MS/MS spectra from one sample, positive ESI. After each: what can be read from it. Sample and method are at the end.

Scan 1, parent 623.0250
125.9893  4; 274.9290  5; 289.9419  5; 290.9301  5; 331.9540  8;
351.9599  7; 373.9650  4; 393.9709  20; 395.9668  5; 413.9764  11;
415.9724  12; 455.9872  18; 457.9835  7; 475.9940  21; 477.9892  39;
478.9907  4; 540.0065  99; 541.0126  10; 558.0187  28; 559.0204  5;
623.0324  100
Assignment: Reads as inorganic or metal-containing ion. RT 10.5 min.

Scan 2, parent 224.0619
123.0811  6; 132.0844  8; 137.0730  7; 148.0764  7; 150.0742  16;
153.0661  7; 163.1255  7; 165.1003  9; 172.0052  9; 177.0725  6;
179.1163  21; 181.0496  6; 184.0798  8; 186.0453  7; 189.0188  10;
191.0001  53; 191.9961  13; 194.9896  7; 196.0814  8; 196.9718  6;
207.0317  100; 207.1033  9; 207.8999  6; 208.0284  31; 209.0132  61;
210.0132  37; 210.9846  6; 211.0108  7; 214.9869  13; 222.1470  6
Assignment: Reads as metal adduct ion. RT 10.3 min.

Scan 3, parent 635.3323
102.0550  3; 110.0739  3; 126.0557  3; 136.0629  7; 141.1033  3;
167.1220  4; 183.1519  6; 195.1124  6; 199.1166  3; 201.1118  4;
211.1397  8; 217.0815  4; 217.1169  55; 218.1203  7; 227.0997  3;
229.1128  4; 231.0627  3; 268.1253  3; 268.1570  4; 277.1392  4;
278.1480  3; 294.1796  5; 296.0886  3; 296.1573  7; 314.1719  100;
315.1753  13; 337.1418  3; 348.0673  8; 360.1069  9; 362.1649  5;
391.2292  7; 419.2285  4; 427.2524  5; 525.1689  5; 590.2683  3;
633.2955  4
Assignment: Tentative composition C30H47N6O9+. A better scan would help confirm this. RT 9.1 min.
Peak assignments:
- 136.0629 = C5H6N5+
- 195.1124 = C10H15N2O2+
- 211.1397 = C6H19N4O4+
- 362.1649 = C13H24N5O7+

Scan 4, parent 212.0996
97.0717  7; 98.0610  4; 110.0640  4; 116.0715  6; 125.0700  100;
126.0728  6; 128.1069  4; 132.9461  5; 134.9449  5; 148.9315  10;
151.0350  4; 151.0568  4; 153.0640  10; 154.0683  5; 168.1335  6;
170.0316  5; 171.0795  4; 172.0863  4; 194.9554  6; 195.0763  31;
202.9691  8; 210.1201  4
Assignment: Ranked ion formulas (unconfirmed): C7H15N3NaO3+, score 0.24. Small ions: 116.0715 C5H10NO2+. RT 5.8 min.

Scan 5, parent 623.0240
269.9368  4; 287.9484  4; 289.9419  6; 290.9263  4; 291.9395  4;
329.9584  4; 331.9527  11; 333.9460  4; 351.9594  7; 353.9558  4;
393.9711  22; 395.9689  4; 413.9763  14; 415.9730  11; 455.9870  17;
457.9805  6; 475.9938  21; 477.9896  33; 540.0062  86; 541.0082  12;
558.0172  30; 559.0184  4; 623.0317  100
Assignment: Reads as inorganic or metal-containing ion. RT 5.9 min.

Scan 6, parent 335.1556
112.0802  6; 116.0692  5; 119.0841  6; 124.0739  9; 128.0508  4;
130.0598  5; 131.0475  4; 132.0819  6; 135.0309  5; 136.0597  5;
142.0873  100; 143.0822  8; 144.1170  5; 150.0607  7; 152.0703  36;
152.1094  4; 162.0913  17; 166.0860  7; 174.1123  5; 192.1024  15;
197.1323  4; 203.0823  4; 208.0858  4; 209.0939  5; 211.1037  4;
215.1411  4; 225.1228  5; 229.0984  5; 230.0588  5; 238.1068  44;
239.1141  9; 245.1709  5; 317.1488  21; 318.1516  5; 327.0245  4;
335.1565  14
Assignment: Ranked ion formulas (unconfirmed): C12H23N4O7+, score 0.36. Small ions: 116.0692 C5H10NO2+. RT 9.3 min.

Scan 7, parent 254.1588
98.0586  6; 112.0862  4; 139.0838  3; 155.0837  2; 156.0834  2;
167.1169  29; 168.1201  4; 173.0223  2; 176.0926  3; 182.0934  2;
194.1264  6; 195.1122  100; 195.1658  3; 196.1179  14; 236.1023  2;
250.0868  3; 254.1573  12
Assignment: Tentatively Verpacamide A, NC(N)=NCCCC1NC(=O)C2CCCN2C1=O or a related isomer (C11H19N5O2, [M+H]+). A better scan would help confirm this. RT 6.9 min.
Candidates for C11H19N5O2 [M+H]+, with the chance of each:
- Verpacamide A, NC(N)=NCCCC1NC(=O)C2CCCN2C1=O, p=0.50
- none of these, p=0.50
Peak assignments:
- 112.0862 = C5H10N3+
- 167.1169 = C9H15N2O+ (loss of C2H5N3O)
- 195.1122 = C10H15N2O2+ (loss of CH5N3)

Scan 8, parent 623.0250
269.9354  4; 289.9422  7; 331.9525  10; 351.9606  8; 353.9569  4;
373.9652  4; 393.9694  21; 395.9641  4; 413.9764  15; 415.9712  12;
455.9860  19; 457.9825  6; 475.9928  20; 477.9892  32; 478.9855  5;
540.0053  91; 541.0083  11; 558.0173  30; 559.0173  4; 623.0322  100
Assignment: Reads as inorganic or metal-containing ion. RT 5.3 min.

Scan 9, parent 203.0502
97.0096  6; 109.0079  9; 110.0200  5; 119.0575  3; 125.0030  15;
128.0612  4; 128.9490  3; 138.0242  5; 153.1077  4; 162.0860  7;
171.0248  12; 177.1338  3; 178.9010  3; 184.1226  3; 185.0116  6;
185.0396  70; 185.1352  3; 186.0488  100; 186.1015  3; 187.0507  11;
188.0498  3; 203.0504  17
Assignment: [M+H]+ of C12H10OS, probably Diphenylsulfoxide, [O-][S+](c1ccccc1)c1ccccc1. A better scan would help confirm this. RT 10.2 min.
Candidates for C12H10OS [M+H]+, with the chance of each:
- Diphenylsulfoxide, [O-][S+](c1ccccc1)c1ccccc1, p=0.76
- none of these, p=0.24
Peak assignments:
- 97.0096 = C5H5S+
- 171.0248 = C11H7S+ (loss of CH4O)
- 203.0504 = C12H11OS+ (precursor)

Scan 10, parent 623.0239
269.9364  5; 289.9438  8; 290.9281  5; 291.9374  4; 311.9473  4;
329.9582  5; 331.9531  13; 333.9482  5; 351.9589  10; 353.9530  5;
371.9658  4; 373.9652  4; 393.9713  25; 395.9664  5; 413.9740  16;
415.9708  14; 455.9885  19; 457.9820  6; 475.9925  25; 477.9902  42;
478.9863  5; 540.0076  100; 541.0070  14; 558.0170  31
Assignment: Reads as inorganic or metal-containing ion. RT 6.4 min.

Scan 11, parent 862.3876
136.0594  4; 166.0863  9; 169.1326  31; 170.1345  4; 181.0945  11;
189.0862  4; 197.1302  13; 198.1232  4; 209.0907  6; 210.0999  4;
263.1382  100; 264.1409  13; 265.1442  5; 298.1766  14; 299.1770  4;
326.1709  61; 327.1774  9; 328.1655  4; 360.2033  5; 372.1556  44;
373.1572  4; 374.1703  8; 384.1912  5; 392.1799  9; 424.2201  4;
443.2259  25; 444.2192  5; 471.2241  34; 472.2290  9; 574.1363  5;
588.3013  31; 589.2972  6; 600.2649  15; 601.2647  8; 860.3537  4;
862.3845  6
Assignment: C43H56N7O12+; most likely C43H55N7O12 as [M+H]+. No structure assigned. RT 9.7 min.
Peak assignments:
- 136.0594 = C4H10NO4+
- 166.0863 = C9H12NO2+
- 169.1326 = C9H17N2O+
- 198.1232 = C9H16N3O2+
- 328.1655 = C18H22N3O3+

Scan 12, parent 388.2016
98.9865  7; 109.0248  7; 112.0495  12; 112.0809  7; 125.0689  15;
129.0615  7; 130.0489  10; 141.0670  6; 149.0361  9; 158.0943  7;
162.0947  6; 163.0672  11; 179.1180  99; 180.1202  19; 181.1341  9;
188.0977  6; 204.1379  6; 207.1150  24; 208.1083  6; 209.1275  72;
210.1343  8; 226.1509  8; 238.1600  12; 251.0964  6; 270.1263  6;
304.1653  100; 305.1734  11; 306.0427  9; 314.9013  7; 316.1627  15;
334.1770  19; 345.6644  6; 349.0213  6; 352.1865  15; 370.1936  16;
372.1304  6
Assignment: Losses from the precursor: H2O to 370.1936. RT 5.4 min.

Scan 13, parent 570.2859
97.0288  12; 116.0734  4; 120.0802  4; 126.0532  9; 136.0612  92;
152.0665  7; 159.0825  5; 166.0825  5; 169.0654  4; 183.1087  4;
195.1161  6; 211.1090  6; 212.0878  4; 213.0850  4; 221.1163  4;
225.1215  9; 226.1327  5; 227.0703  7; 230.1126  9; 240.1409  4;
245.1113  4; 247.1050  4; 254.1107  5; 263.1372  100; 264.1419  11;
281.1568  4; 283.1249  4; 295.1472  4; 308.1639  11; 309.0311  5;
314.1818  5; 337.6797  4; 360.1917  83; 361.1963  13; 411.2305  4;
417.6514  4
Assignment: Ranked ion formulas (unconfirmed): C28H45NO9P+, score 0.17. RT 9.6 min.

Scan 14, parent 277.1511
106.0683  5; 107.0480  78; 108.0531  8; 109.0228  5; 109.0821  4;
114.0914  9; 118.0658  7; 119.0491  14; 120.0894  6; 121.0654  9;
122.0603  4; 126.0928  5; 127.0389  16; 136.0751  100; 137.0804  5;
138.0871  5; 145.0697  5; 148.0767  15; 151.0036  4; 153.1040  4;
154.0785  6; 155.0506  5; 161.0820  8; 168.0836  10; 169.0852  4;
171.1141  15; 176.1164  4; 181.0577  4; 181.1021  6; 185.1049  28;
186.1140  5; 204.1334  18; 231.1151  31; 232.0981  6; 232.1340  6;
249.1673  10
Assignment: Tentatively Cyclo(Tyr-Leu), CC(C)CC1NC(=O)C(Cc2ccc(O)cc2)NC1=O or a related isomer (C15H20N2O3, [M+H]+). RT 9.1 min.
Candidates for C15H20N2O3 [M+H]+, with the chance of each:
- Cyclo(Tyr-Leu), CC(C)CC1NC(=O)C(Cc2ccc(O)cc2)NC1=O, p=0.27
- CCC(C)C1NC(=O)C(Cc2ccc(O)cc2)NC1=O, p=0.16
- none of these, p=0.57
Peak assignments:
- 107.0480 = C7H7O+
- 114.0914 = C6H12NO+
- 118.0658 = C8H8N+
- 119.0491 = C8H7O+
- 121.0654 = C8H9O+
- 122.0603 = C7H8NO+
- 126.0928 = C7H12NO+
- 127.0389 = C6H7O3+
- 136.0751 = C8H10NO+
- 148.0767 = C9H10NO+
- 153.1040 = C8H13N2O+
- 171.1141 = C8H15N2O2+
- 181.1021 = C14H13+ (loss of CH8N2O3)
- 186.1140 = C9H16NO3+ (loss of C6H5N)
- 231.1151 = C13H15N2O2+ (loss of C2H6O)
- 232.0981 = C13H14NO3+ (loss of C2H7N)
- 232.1340 = C14H18NO2+ (loss of CH3NO)

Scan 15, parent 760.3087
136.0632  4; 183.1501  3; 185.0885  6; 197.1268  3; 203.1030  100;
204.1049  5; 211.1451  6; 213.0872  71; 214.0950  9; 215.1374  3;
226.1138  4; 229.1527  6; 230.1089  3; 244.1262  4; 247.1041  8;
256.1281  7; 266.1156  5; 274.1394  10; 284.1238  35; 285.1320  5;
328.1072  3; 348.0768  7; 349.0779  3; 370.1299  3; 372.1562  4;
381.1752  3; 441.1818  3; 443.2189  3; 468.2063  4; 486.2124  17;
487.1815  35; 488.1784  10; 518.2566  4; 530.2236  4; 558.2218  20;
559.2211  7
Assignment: C34H46N7O13+; most likely C34H45N7O13 as [M+H]+. No structure assigned. RT 9.2 min.
Candidates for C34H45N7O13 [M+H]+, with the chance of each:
- CC(NC(=O)C(CC(=O)O)NC(=O)C1CCCN1C(=O)C(Cc1ccc(O)cc1)NC(=O)C1CCC(=O)N1)C(=O)N1CCCC1C(=O)NC(CO)C(=O)O (in silico), p=0.17
- none of these, p=0.83
Peak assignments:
- 211.1451 = C11H19N2O2+
- 229.1527 = C11H21N2O3+
- 247.1041 = C8H15N4O5+

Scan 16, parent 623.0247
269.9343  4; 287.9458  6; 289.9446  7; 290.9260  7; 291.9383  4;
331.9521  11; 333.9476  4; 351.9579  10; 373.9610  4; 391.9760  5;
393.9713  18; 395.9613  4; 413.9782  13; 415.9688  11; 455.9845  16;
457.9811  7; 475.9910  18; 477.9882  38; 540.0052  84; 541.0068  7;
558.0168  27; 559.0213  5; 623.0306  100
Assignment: Reads as inorganic or metal-containing ion. RT 10.0 min.

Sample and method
Organism listed for the study: Colostethus panamansis
Mass spectrometer: maXis
Sample: medium: R2A broth; setting: ventral skin; extract: ethyl acetate
Title: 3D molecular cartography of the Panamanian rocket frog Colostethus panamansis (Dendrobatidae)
